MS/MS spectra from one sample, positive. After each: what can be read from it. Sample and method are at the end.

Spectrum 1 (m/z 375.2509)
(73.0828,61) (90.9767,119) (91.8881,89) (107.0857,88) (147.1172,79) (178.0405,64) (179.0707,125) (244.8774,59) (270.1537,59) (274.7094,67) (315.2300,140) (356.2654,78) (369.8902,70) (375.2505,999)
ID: Tentative composition C21H36NaO4+. Retention 4.8 min.

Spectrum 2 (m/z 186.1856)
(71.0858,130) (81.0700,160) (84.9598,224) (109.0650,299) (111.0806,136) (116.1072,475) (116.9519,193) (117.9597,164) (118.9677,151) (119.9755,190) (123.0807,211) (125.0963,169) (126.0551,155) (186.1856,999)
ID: Ion C11H24NO+, likely [M+H]+ of C11H23NO; structure open. Some main peaks are unassigned, so the spectrum may be mixed. Retention 4.9 min.

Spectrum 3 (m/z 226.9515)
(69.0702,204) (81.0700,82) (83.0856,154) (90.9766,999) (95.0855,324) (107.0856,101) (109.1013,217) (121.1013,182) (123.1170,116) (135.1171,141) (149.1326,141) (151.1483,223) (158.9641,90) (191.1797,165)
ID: Likely salt cluster ion: C3H3O6Na4+. Retention 4.8 min.

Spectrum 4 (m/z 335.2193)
(71.0858,15)(C5H11+) (80.9480,18) (81.0700,31)(C6H9+) (85.0284,44)(C4H5O2+) (90.9766,21) (91.8876,16) (95.0855,35)(C7H11+) (97.0648,34)(C6H9O+) (113.0600,18)(C6H9O2+) (121.1013,25)(C9H13+) (135.1169,17)(C10H15+) (158.9644,15) (217.1950,20)(C16H25+ (C2H7NaO4 lost)) (335.2193,999)(C18H32NaO4+ precursor)
ID: Ion C18H32NaO4+, likely [M+Na]+ of C18H32O4; structure open. A better scan would help confirm this. Retention 4.8 min.

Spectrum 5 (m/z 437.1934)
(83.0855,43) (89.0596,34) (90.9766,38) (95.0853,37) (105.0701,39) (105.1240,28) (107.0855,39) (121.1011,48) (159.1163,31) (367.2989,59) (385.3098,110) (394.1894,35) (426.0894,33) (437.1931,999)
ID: Tentative composition C24H30NaO6+. Retention 4.8 min.

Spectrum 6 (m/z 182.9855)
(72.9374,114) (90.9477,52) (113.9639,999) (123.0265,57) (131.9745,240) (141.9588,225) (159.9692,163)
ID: Reads as inorganic or metal-containing ion. Retention 4.9 min.

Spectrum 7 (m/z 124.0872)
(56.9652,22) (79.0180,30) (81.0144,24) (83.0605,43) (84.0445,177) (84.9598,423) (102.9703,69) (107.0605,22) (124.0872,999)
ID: Tentative composition C6H10N3+. The call may need more than this one scan. Retention 4.9 min.

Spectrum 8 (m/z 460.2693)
(119.0857,999)(C9H11+) (120.0890,105) (135.0806,222)(C9H11O+)
ID: Ion formula C26H38NO6+; adduct and structure open. A better scan would help confirm this. Retention 4.8 min.

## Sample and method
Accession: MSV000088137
